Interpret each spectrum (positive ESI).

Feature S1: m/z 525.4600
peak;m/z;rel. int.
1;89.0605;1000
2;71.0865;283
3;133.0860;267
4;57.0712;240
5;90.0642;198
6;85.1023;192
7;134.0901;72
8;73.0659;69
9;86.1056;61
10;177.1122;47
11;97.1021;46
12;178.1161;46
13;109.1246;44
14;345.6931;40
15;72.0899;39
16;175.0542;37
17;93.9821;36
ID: Low-mass fragments fit 89.0605 C4H9O2+, 71.0865 C5H11+. Often a marker: 89.0605 (polyethylene glycol unit); isomers are possible. Elutes at 81.1 min.

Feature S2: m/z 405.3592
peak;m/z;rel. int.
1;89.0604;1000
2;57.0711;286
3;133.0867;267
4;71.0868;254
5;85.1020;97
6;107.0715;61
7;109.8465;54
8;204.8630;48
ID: [M+H]+ of C23H48O5; a weak lead is 2-[2-[2-(2-pentadecoxyethoxy)ethoxy]ethoxy]ethanol, CCCCCCCCCCCCCCCOCCOCCOCCOCCO or something close to it. Class: Organooxygen compounds. Confidence 0.68. Elutes at 80.4 min.
Ranked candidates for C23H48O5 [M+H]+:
- 0.68 2-[2-[2-(2-pentadecoxyethoxy)ethoxy]ethoxy]ethanol, CCCCCCCCCCCCCCCOCCOCCOCCOCCO
- 0.32 none of these
Peaks:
- m/z 107.0715 C4H11O3+
- m/z 85.1020 C6H13+
- m/z 71.0868 C5H11+
- m/z 57.0711 C4H9+

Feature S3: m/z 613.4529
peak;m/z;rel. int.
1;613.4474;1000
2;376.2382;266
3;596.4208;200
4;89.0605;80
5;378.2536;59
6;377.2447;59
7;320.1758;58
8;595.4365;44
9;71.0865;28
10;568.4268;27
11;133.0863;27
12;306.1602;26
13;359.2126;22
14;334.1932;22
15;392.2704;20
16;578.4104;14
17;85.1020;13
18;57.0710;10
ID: Low-mass fragments fit 133.0863 C6H13O3+, 89.0605 C4H9O2+, 71.0865 C5H11+. Often a marker: 89.0605 (polyethylene glycol unit); isomers are possible. Elutes at 80.9 min.

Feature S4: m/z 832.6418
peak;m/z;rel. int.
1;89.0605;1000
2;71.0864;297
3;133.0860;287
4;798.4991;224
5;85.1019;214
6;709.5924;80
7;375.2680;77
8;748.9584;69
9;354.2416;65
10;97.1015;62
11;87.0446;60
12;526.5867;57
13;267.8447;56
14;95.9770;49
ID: [M+NH4]+ of C42H86O14; a weak lead is CCCCCCCCCCCCCCCCOCCOCCOCCOCCOCCOCCOCCOCCOCCOCCOCCOCCOCCO or something close to it. Confidence 0.54. Elutes at 80.6 min.
Ranked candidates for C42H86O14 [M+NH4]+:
- 0.54 CCCCCCCCCCCCCCCCOCCOCCOCCOCCOCCOCCOCCOCCOCCOCCOCCOCCOCCO
- 0.46 none of these
Peaks:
- m/z 133.0860 C6H13O3+
- m/z 97.1015 C7H13+
- m/z 89.0605 C4H9O2+
- m/z 87.0446 C4H7O2+
- m/z 85.1019 C6H13+
- m/z 71.0864 C5H11+

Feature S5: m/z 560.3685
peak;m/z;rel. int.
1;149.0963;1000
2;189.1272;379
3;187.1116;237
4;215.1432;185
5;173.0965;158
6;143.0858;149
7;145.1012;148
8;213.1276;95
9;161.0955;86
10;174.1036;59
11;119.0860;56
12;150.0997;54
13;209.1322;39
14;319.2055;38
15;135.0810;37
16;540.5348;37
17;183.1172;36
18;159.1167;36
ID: Low-mass fragments fit 174.1036 C10H12N3+, 143.0858 C11H11+, 119.0860 C9H11+. Elutes at 81.3 min.

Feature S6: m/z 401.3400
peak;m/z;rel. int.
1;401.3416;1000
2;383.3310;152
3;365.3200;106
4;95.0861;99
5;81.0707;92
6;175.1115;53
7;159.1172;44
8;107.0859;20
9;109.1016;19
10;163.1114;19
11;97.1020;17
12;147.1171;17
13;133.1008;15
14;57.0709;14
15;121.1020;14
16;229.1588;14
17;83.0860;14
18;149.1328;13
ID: Mass differences fit H2O to 383.3310, 2 H2O to 365.3200. Low-mass fragments fit 149.1328 C11H17+, 121.1020 C9H13+, 109.1016 C8H13+, 107.0859 C8H11+, 97.1020 C7H13+, 95.0861 C7H11+, 83.0860 C6H11+, 81.0707 C6H9+. Elutes at 81.4 min.

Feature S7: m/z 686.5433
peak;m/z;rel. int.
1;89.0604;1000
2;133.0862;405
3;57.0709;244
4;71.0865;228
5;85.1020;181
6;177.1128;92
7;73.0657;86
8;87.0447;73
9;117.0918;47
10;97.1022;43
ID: [M+NH4]+ of C35H72O11; a weak lead is CCCCCCCCCCCCCCCOCCOCCOCCOCCOCCOCCOCCOCCOCCOCCO or something close to it. Confidence 0.52. Elutes at 80.0 min.
Ranked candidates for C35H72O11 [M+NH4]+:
- 0.40 CCCCCCCCCCCCCCCOCCOCCOCCOCCOCCOCCOCCOCCOCCOCCO
- 0.60 none of these
Peaks:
- m/z 177.1128 C8H17O4+
- m/z 133.0862 C6H13O3+
- m/z 117.0918 C6H13O2+
- m/z 97.1022 C7H13+
- m/z 89.0604 C4H9O2+
- m/z 87.0447 C4H7O2+
- m/z 85.1020 C6H13+
- m/z 73.0657 C4H9O+
- m/z 71.0865 C5H11+
- m/z 57.0709 C4H9+

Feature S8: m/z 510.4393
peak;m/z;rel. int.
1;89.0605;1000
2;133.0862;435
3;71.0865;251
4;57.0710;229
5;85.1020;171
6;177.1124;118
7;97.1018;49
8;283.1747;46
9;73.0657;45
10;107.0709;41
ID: [M+NH4]+ of C27H56O7; a weak lead is CCCCCCCCCCCCCCCOCCOCCOCCOCCOCCOCCO or something close to it. Class: Organooxygen compounds. Confidence 0.65. Elutes at 80.3 min.
Ranked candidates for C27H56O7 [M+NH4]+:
- 0.65 CCCCCCCCCCCCCCCOCCOCCOCCOCCOCCOCCO
- 0.35 none of these
Peaks:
- m/z 107.0709 C4H11O3+
- m/z 97.1018 C7H13+
- m/z 85.1020 C6H13+
- m/z 73.0657 C4H9O+
- m/z 71.0865 C5H11+
- m/z 57.0710 C4H9+

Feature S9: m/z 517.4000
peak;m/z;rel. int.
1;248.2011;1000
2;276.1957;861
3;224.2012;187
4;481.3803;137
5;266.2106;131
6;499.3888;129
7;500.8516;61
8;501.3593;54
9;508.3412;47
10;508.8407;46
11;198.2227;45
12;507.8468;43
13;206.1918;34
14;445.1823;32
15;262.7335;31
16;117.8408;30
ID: Mass differences fit H2O to 499.3888, 2 H2O to 481.3803. Elutes at 80.5 min.

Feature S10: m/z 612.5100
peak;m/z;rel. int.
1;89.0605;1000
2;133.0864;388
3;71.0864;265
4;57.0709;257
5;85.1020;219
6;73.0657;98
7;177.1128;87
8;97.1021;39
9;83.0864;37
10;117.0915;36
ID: [M+NH4]+ of C32H66O9; a weak lead is CCCCCCCCCCCCOCCOCCOCCOCCOCCOCCOCCOCCOCCCC or something close to it. Class: Organooxygen compounds. Confidence 0.66. Elutes at 80.9 min.
Ranked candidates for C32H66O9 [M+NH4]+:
- 0.66 CCCCCCCCCCCCOCCOCCOCCOCCOCCOCCOCCOCCOCCCC
- 0.04 CCCCCCCCCCCCCCCCOCCOCCOCCOCCOCCOCCOCCOCCO
- 0.30 none of these
Peaks:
- m/z 85.1020 C6H13+
- m/z 73.0657 C4H9O+
- m/z 71.0864 C5H11+
- m/z 57.0709 C4H9+

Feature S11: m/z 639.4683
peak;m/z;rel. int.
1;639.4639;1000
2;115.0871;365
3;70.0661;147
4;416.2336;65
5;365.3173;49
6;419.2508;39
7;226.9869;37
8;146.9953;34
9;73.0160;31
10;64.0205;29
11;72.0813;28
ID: Low-mass fragments fit 115.0871 C5H11N2O+, 72.0813 C4H10N+. Elutes at 80.4 min.

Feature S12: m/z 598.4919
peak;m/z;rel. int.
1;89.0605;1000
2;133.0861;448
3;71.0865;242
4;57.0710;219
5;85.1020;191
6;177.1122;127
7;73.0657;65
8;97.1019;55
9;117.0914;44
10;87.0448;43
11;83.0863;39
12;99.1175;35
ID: [M+NH4]+ of C31H64O9; a weak lead is CCCCCCCCCCCCCCCOCCOCCOCCOCCOCCOCCOCCOCCO or something close to it. Class: Organooxygen compounds. Confidence 0.65. Elutes at 80.2 min.
Ranked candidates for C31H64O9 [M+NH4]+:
- 0.65 CCCCCCCCCCCCCCCOCCOCCOCCOCCOCCOCCOCCOCCO
- 0.35 none of these
Peaks:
- m/z 117.0914 C6H13O2+
- m/z 97.1019 C7H13+
- m/z 87.0448 C4H7O2+
- m/z 85.1020 C6H13+
- m/z 73.0657 C4H9O+
- m/z 71.0865 C5H11+
- m/z 57.0710 C4H9+

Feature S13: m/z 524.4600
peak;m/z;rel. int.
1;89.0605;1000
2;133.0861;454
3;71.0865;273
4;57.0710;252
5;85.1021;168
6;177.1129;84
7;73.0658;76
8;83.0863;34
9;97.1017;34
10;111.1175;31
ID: Low-mass fragments fit 89.0605 C4H9O2+, 85.1021 C6H13+. Often a marker: 89.0605 (polyethylene glycol unit); isomers are possible. Elutes at 81.1 min.

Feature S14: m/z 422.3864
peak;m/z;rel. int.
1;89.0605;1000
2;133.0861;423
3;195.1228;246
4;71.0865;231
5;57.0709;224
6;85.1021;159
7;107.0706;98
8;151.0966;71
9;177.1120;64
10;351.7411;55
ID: [M+NH4]+ of C23H48O5; a weak lead is 2-[2-[2-(2-pentadecoxyethoxy)ethoxy]ethoxy]ethanol, CCCCCCCCCCCCCCCOCCOCCOCCOCCO or something close to it. Class: Organooxygen compounds. Confidence 0.69. Elutes at 80.4 min.
Ranked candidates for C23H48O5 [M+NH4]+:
- 0.69 2-[2-[2-(2-pentadecoxyethoxy)ethoxy]ethoxy]ethanol, CCCCCCCCCCCCCCCOCCOCCOCCOCCO
- 0.31 none of these
Peaks:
- m/z 151.0966 C6H15O4+
- m/z 107.0706 C4H11O3+
- m/z 85.1021 C6H13+
- m/z 71.0865 C5H11+
- m/z 57.0709 C4H9+

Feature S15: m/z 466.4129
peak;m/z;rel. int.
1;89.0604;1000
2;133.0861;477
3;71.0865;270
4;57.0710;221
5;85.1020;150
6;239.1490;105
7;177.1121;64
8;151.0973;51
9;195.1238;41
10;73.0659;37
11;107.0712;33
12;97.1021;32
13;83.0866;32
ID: [M+NH4]+ of C25H52O6; a weak lead is CCCCCCCCCCCCCCCOCCOCCOCCOCCOCCO or something close to it. Confidence 0.56. Elutes at 80.3 min.
Ranked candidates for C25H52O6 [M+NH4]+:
- 0.56 CCCCCCCCCCCCCCCOCCOCCOCCOCCOCCO
- 0.44 none of these
Peaks:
- m/z 195.1238 C8H19O5+
- m/z 151.0973 C6H15O4+
- m/z 85.1020 C6H13+
- m/z 71.0865 C5H11+
- m/z 57.0710 C4H9+

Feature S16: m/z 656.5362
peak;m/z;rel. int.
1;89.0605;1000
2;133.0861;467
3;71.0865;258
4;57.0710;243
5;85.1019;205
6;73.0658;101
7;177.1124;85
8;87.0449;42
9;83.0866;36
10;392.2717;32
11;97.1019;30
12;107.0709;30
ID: [M+NH4]+ of C34H70O10; probably CCCCCCCCCCCCCCCCOCCOCCOCCOCCOCCOCCOCCOCCOCCO or a near isomer. Confidence 0.71. Elutes at 80.9 min.
Ranked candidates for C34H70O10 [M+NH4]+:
- 0.71 CCCCCCCCCCCCCCCCOCCOCCOCCOCCOCCOCCOCCOCCOCCO
- 0.29 none of these
Peaks:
- m/z 87.0449 C4H7O2+
- m/z 85.1019 C6H13+
- m/z 73.0658 C4H9O+
- m/z 71.0865 C5H11+
- m/z 57.0710 C4H9+

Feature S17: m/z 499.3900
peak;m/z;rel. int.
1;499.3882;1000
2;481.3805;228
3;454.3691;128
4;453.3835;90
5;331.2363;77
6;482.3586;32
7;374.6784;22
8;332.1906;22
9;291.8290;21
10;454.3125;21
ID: Formula candidates: C24H56N2O6P+ 0.51. Under C24H56N2O6P+: fragments: 481.3805 C24H54N2O5P+, 454.3691 C23H53NO5P+, 453.3835 C23H54N2O4P+. Mass differences fit H2O to 481.3805, CH3NO to 454.3691. Elutes at 81.5 min.

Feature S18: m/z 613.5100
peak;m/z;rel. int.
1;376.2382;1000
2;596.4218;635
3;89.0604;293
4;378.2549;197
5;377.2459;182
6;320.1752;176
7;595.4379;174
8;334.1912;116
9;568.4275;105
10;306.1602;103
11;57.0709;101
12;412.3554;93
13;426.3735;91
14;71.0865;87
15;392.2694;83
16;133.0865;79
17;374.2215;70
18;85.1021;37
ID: Composition C32H70NO9+; not identified further. What was isolated is the M+1 isotope of that ion. Elutes at 80.9 min.

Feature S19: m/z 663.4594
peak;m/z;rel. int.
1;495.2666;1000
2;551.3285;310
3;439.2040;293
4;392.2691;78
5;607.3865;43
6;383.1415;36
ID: Best ion formula, uncertain: C42H64O4P+. Another ion of the same compound would help confirm this. Elutes at 81.5 min.

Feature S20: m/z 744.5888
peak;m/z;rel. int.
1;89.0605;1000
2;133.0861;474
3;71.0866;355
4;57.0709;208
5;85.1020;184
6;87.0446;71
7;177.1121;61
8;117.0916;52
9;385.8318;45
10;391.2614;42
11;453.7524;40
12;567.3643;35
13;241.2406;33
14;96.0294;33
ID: [M+NH4]+ of C38H78O12; a weak lead is CCCCCCCCCCCCCCCCOCCOCCOCCOCCOCCOCCOCCOCCOCCOCCOCCO or something close to it. Confidence 0.64. Elutes at 80.8 min.
Ranked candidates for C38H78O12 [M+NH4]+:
- 0.64 CCCCCCCCCCCCCCCCOCCOCCOCCOCCOCCOCCOCCOCCOCCOCCOCCO
- 0.36 none of these
Peaks:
- m/z 133.0861 C6H13O3+
- m/z 117.0916 C6H13O2+
- m/z 89.0605 C4H9O2+
- m/z 87.0446 C4H7O2+
- m/z 85.1020 C6H13+
- m/z 71.0866 C5H11+
- m/z 57.0709 C4H9+

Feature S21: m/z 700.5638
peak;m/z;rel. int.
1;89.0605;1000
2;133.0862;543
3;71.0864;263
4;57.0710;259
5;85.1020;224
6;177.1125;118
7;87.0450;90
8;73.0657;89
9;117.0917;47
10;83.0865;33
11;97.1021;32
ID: Low-mass fragments fit 89.0605 C4H9O2+, 87.0450 C4H7O2+, 85.1020 C6H13+, 73.0657 C4H9O+, 71.0864 C5H11+. Often a marker: 89.0605 (polyethylene glycol unit); isomers are possible. Elutes at 80.8 min.

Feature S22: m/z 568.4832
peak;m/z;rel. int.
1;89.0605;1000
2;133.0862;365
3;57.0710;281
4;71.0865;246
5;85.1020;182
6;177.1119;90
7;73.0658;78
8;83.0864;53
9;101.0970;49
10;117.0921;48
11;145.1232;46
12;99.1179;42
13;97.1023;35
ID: [M+NH4]+ of C30H62O8; a weak lead is CCCCCCCCCCCCOCCOCCOCCOCCOCCOCCOCCOCCCC or something close to it. Confidence 0.61. Elutes at 81.0 min.
Ranked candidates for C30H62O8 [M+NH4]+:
- 0.61 CCCCCCCCCCCCOCCOCCOCCOCCOCCOCCOCCOCCCC
- 0.39 none of these
Peaks:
- m/z 145.1232 C8H17O2+
- m/z 117.0921 C6H13O2+
- m/z 101.0970 C6H13O+
- m/z 99.1179 C7H15+
- m/z 85.1020 C6H13+
- m/z 83.0864 C6H11+
- m/z 73.0658 C4H9O+
- m/z 71.0865 C5H11+
- m/z 57.0710 C4H9+

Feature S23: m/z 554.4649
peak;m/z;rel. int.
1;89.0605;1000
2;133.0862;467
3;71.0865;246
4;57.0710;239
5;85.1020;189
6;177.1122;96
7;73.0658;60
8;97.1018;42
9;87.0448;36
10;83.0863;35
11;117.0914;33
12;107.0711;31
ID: [M+NH4]+ of C29H60O8; a weak lead is CCCCCCCCCCCCCCCOCCOCCOCCOCCOCCOCCOCCO or something close to it. Confidence 0.65. Elutes at 80.2 min.
Ranked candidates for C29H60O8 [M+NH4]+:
- 0.65 CCCCCCCCCCCCCCCOCCOCCOCCOCCOCCOCCOCCO
- 0.35 none of these
Peaks:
- m/z 97.1018 C7H13+
- m/z 85.1020 C6H13+
- m/z 73.0658 C4H9O+
- m/z 71.0865 C5H11+
- m/z 57.0710 C4H9+

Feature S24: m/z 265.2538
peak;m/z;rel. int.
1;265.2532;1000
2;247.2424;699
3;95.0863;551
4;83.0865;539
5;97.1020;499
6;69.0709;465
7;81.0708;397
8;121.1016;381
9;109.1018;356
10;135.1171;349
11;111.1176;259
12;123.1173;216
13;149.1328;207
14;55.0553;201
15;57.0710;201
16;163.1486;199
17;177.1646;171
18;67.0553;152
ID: Composition C18H33O+; not identified further. Confidence 1.00. Elutes at 80.3 min.
Peaks:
- m/z 265.2532 precursor
- m/z 177.1646 C13H21+ loss of C5H12O
- m/z 163.1486 C12H19+ loss of C6H14O
- m/z 149.1328 C11H17+ loss of C7H16O
- m/z 135.1171 C10H15+ loss of C8H18O
- m/z 123.1173 C9H15+ loss of C9H18O
- m/z 121.1016 C9H13+ loss of C9H20O
- m/z 111.1176 C8H15+ loss of C10H18O
- m/z 109.1018 C8H13+ loss of C10H20O
- m/z 97.1020 C7H13+ loss of C11H20O
- m/z 95.0863 C7H11+ loss of C11H22O
- m/z 83.0865 C6H11+ loss of C12H22O
- m/z 81.0708 C6H9+ loss of C12H24O
- m/z 69.0709 C5H9+ loss of C13H24O
- m/z 67.0553 C5H7+ loss of C13H26O
- m/z 57.0710 C4H9+
- m/z 55.0553 C4H7+

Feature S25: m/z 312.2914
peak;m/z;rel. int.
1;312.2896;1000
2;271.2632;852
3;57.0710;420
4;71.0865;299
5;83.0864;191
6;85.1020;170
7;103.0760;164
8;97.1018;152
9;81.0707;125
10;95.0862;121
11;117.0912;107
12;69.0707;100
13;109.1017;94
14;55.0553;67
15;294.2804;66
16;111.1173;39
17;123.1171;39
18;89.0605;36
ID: Low-mass fragments fit 117.0912 C6H13O2+, 109.1017 C8H13+, 103.0760 C5H11O2+, 97.1018 C7H13+, 95.0862 C7H11+, 85.1020 C6H13+, 83.0864 C6H11+, 81.0707 C6H9+, 69.0707 C5H9+. Elutes at 80.6 min.

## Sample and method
Sample origin: Streptomyces coelicolor
MS platform: Diones UltiMate 3000
Preparation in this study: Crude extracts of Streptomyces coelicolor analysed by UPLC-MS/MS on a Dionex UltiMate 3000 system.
Dataset: Streptomyces data August 2019
Repository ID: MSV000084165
